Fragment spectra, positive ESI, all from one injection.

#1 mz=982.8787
strong (>30%): 982.8642
medium (5-30%): 122.0820
weak (<5%): 100.1127 577.5027 578.5063 600.5038 [C38H66NO4+] 604.5275 [C38H70NO4+] 607.5532 607.5738 640.4914 681.5724 681.6127 788.6118 788.6472 881.7426 897.6966 900.7164 905.7648 947.8416 [C63H111O5+] 947.8678 965.8243 965.8739
What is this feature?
Tentative composition C63H116NO6+. (p = 0.88). It comes off at 636 s.

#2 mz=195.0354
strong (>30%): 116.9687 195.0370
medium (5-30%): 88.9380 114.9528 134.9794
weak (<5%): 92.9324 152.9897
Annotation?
Likely inorganic or metal-containing ion. (p = 0.80). It comes off at 667 s.

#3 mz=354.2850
strong (>30%): 103.0761 [C5H11O2+] 354.2839 [precursor]
medium (5-30%): 59.0511 87.0461 175.1335 [C9H19O3+] 319.2660
weak (<5%): 57.0717 101.0959 [C6H13O+] 119.0704 [C5H11O3+] 148.8885 163.1326 [C8H19O3+] 232.9816 294.0049 294.1199 319.1488 337.2628
Which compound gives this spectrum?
[M+NH4]+ of C17H36O6; a weak lead is CCCCOCCOCCOCOCCOCCOCCCC or something close to it. Class: Organooxygen compounds. (p = 0.50). It comes off at 667 s.
Candidates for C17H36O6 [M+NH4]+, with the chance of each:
  CCCCOCCOCCOCOCCOCCOCCCC 0.39
  none of these 0.61

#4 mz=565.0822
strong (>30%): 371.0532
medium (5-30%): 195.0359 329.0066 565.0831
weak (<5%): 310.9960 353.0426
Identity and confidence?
Tentative formulas, best first: C27H22N2O8PS+, score 0.12. It comes off at 667 s.

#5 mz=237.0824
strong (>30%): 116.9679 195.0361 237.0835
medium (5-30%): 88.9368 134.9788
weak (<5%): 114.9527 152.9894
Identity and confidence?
Likely calcium adduct ion: CaC8H21O3S+. (p = 0.93). It comes off at 670 s.

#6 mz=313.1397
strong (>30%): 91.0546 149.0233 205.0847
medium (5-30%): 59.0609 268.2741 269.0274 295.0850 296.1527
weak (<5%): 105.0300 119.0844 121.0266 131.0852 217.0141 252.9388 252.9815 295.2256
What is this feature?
Low-mass fragments fit 91.0546 C7H7+, 59.0609 C2H7N2+. Tentative formulas, best first: C14H21N2O6+, score 0.28. It comes off at 670 s.

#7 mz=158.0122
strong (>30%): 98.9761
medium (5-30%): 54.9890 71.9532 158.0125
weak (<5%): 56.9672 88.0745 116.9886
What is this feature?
Likely inorganic or metal-containing ion. (p = 0.80). It comes off at 672 s.

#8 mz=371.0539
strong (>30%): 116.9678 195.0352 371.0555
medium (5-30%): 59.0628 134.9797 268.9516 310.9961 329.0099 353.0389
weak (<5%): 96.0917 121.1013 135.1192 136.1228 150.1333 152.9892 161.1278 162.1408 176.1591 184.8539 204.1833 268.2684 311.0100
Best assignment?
Likely metal adduct ion. (p = 0.78). It comes off at 672 s.

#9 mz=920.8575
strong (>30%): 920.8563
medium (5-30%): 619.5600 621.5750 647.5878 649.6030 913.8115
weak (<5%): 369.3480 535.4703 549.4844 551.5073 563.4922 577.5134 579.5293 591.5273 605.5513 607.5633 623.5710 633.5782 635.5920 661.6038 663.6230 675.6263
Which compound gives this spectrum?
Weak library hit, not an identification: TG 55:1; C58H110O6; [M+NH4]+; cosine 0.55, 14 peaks. It comes off at 676 s.

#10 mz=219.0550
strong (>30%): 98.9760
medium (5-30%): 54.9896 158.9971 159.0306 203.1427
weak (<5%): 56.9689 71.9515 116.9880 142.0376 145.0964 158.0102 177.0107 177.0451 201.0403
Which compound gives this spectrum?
Likely metal adduct ion. (p = 0.60). It comes off at 677 s.

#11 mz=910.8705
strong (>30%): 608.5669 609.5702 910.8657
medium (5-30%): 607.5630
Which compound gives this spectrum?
Tentative composition C57H114NO6+. What was isolated is the M+2 isotope of that ion. (p = 0.84). It comes off at 679 s.

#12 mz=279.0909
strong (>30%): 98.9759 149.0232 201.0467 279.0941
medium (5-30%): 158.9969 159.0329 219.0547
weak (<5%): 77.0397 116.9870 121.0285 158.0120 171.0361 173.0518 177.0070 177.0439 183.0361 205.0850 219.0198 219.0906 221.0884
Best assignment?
Ion formula C18H16OP+; adduct and structure open. It comes off at 683 s.

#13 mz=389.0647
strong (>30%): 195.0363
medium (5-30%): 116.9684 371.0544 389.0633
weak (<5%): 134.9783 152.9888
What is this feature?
The ion at 195.0363 would be the monomer if this is a proton-bound dimer. Precursor loses H2O to 371.0544. It comes off at 686 s.

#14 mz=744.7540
strong (>30%): 447.4915 [C32H63+] 727.7284 [C50H95O2+] 744.7545 [precursor]
medium (5-30%): 279.2322 [C18H31O2+] 464.5210 [C32H66N+] 543.5919 615.6093 [C42H79O2+]
weak (<5%): 97.1017 111.1181 125.1314 293.2443 298.2722 [C18H36NO2+] 375.3683 445.4787 473.5077 503.4817 517.4955 531.5035 550.6290 [C38H80N+] 629.6235
Annotation?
Ion C50H98NO2+, likely [M+NH4]+ of C50H94O2; structure open. (p = 0.80). It comes off at 686 s.
Candidates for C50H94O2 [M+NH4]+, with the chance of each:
  dotriacontyl (9Z,12Z,15Z)-octadeca-9,12,15-trienoate, CCC=CCC=CCC=CCCCCCCCC(=O)OCCCCCCCCCCCCCCCCCCCCCCCCCCCCCCCC 0.28
  CCC=CCC=CCC=CCCCCCCCC(=O)OCCCCCCCCCCCCCCCCCCCCCCCCCCCCC(C)CC 0.08
  CCC=CCC=CCC=CCCCCCCCC(=O)OCCCCCCCCCCCCCCCCCCCCCCCCCCCCCC(C)C 0.07
  none of these 0.57

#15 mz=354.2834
strong (>30%): 103.0764 [C5H11O2+] 354.2851 [precursor]
medium (5-30%): 59.0529 175.1324 [C9H19O3+]
weak (<5%): 87.0456 100.1117 101.0970 119.0733 163.1344 [C8H19O3+] 195.0393 226.9235 232.9841 233.9868 268.9946 273.2616 294.0009 319.1835 319.2359 319.2703 337.2125 337.2573 [C17H37O6+] 337.3102
Which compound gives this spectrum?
Ion C17H40NO6+, likely [M+NH4]+ of C17H36O6; structure open. (p = 0.82). It comes off at 691 s.
Candidates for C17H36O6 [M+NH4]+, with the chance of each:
  CCCCOCCOCCOCOCCOCCOCCCC 0.38
  none of these 0.62

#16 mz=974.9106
strong (>30%): 974.9050 [precursor]
medium (5-30%): 575.4998 [C37H67O4+] 603.5311 [C39H71O4+] 673.6061 675.6232 677.6394 701.6365 703.6524
weak (<5%): 263.2370 [C18H31O+] 265.2542 [C18H33O+] 549.4811 561.4850 [C36H65O4+] 577.5101 589.5161 [C38H69O4+] 661.6081 673.6371 [C41H85O6+] 674.6146 687.6229 689.6387 701.6761 [C47H89O3+] 715.6558 [C47H87O4+] 780.5424
Best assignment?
Ion formula C62H120NO6+; adduct and structure open. (p = 1.00). It comes off at 695 s.

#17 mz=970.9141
strong (>30%): 671.6295 [C45H83O3+] 673.6453 [C45H85O3+] 953.8820
medium (5-30%): 599.5009 601.5161 [C39H69O4+] 669.6157 [C45H81O3+] 671.5626 697.6337
weak (<5%): 573.4728 577.5103 603.5405 645.6130 647.6250 699.6530 845.5375 935.7001 953.9375 967.7445 967.8295
Best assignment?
Tentative composition C63H120NO5+. It comes off at 697 s.

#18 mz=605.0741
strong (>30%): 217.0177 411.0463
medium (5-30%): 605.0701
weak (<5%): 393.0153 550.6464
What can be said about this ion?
Tentative formulas, best first: C24H22NaO17+, score 0.28; C19H26O20P+, score 0.15. It comes off at 699 s.

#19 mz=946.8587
strong (>30%): 649.5916 [C45H77O2+] 946.8585 [precursor]
medium (5-30%): 369.3512 [C27H45+] 647.5771 [C45H75O2+]
weak (<5%): 623.5784 647.6216 648.6509 673.6135
Annotation?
Tentative composition C63H112NO4+. (p = 0.64). It comes off at 699 s.
Candidates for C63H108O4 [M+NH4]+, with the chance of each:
  CCCCCC=CCC=CCCCCCCCC(=O)OC(CC=CCCCCCCCC(=O)OC1CCC2(C)C(=CCC3C2CCC2(C)C(C(C)CCCC(C)C)CCC32)C1)CCCCCC (in silico) 0.20
  none of these 0.80

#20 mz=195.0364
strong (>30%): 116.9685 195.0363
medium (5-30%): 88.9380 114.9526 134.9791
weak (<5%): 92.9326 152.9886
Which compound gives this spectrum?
Likely inorganic or metal-containing ion. (p = 0.80). It comes off at 701 s.

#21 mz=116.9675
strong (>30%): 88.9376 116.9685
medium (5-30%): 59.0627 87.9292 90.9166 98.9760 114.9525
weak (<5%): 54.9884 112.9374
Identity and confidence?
Likely inorganic or metal-containing ion. (p = 0.80). It comes off at 707 s.

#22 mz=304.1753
strong (>30%): 113.0593 [C6H9O2+ (piece *CCOC(=O)C(=C)C)]
medium (5-30%): 69.0350 287.1488 [C14H23O6+] 304.1750 [precursor]
weak (<5%): 111.1169 [C8H15+] 199.1680
Annotation?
[M+NH4]+ of C14H22O6, probably C=C(C)C(=O)OCCOCCOCCOC(=O)C(=C)C. (p = 0.79). It comes off at 721 s.
Candidates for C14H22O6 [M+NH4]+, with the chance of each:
  C=C(C)C(=O)OCCOCCOCCOC(=O)C(=C)C 0.79
  none of these 0.21

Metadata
Source: Homo sapiens
Clinical group: bipolar disorder (type I)
Material: fasted plasma
Method: positive mode QTOF
Data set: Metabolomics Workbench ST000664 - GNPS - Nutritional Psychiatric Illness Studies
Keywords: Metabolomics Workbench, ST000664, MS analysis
